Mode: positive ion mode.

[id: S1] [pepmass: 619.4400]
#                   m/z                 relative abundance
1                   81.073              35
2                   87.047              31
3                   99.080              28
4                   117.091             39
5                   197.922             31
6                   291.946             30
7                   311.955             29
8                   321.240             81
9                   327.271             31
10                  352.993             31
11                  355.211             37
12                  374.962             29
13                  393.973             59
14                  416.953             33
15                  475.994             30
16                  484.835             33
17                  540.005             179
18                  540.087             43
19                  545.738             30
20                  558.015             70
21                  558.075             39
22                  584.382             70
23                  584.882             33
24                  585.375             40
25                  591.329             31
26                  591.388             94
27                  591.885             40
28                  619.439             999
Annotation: No formula scored well. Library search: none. RT 7.4 min.

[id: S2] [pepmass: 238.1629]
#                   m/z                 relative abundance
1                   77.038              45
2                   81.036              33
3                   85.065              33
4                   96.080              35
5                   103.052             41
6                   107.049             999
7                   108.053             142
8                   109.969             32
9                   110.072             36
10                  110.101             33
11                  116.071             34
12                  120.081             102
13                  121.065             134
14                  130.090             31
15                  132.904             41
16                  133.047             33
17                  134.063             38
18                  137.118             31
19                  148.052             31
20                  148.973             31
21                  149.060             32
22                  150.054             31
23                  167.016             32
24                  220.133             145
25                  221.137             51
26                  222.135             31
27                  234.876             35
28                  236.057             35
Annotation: Tentatively N-(4-aminobutyl)-3-(4-hydroxyphenyl)propanimidic acid, NCCCCNC(=O)CCc1ccc(O)cc1 (C13H20N2O2, [M+H]+). What was isolated is the M+1 isotope of that ion. RT 0.7 min.

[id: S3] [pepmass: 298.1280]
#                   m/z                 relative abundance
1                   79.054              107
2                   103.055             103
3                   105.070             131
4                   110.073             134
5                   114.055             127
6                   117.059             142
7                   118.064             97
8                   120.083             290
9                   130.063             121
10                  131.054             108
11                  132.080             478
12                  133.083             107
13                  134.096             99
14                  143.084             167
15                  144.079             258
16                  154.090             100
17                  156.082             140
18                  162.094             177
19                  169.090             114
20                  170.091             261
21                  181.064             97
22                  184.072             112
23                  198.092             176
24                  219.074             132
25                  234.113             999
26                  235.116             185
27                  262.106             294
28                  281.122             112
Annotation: Ion formula probably C14H20NO6+. RT 0.7 min.
Peak formulas, by exact mass: 262.106 = C14H16NO4+ (2 H2O lost); 234.113 = C13H16NO3+ (CH2O2 + H2O lost); 198.092 = C13H12NO+; 181.064 = C13H9O+; 156.082 = C11H10N+; 134.096 = C9H12N+; 132.080 = C9H10N+; 118.064 = C8H8N+; 114.055 = C5H8NO2+; 105.070 = C8H9+; 103.055 = C8H7+; 79.054 = C6H7+

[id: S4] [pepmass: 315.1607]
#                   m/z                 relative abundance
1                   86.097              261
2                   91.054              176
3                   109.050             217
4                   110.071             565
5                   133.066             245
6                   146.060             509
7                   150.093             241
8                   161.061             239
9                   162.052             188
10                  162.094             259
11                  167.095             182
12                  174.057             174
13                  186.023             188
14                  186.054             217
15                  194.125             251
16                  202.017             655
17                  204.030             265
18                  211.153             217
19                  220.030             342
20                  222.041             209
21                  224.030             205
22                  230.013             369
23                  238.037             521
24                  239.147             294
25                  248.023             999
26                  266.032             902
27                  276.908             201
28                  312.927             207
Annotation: Low-mass fragments fit 91.054 C7H7+, 86.097 C5H12N+. Often a marker: 91.054 (benzyl or tropylium), 86.097 (leucine or isoleucine immonium); isomers are possible. No formula scored well. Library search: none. RT 2.5 min.

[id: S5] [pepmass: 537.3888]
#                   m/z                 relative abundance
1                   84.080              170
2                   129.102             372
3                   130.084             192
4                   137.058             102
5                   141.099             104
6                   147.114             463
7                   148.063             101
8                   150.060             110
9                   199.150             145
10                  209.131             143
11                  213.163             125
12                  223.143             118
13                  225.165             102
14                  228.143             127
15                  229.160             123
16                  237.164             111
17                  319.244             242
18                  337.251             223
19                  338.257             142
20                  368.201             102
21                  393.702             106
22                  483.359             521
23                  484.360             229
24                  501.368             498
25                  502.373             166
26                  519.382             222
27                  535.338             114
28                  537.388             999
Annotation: Tentatively Lys-CA, CC(CCC(=O)NC(CCCCN)C(=O)O)C1CCC2C3C(O)CC4CC(O)CCC4(C)C3CC(O)C12C (C30H52N2O6, [M+H]+). RT 4.4 min.
Peak formulas, by exact mass: 537.388 = C30H53N2O6+ (precursor); 519.382 = C30H51N2O5+ (H2O lost); 501.368 = C30H49N2O4+ (2 H2O lost); 483.359 = C30H47N2O3+ (3 H2O lost); 337.251 = C19H33N2O3+; 237.164 = C18H21+; 229.160 = C16H21O+; 225.165 = C17H21+; 223.143 = C12H19N2O2+; 213.163 = C16H21+; 209.131 = C16H17+; 199.150 = C15H19+; 129.102 = C6H13N2O+; 84.080 = C5H10N+
Possible structures for C30H52N2O6 [M+H]+ (probability): Lys-CA, CC(CCC(=O)NC(CCCCN)C(=O)O)C1CCC2C3C(O)CC4CC(O)CCC4(C)C3CC(O)C12C 0.53; other 0.47

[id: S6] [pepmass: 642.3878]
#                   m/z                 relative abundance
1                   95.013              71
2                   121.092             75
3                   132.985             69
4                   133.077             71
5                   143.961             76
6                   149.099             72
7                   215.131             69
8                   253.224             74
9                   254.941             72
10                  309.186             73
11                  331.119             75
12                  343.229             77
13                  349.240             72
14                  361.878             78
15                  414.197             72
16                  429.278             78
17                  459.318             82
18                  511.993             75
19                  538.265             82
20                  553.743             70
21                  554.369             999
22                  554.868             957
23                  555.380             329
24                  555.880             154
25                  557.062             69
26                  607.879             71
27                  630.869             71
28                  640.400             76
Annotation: Low-mass fragments fit 95.013 C5H3O2+. No formula scored well. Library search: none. RT 6.9 min.

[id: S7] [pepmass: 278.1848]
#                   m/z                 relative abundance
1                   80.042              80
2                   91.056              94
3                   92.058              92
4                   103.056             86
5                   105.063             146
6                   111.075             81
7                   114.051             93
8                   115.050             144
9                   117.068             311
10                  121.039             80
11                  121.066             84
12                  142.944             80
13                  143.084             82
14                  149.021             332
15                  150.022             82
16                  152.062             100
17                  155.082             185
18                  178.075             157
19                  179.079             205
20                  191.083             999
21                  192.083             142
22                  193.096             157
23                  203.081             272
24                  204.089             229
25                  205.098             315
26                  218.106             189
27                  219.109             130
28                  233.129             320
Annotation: No formula scored well. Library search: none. RT 8.9 min.

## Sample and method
Organism: Mus musculus
MS platform: maXis
Time: day of treatment: d4
Material: feces
Treatment stage: Treatment
Treatment: 3SL in drinking water
Method: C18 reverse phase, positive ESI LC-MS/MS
Keywords: Metabolomics
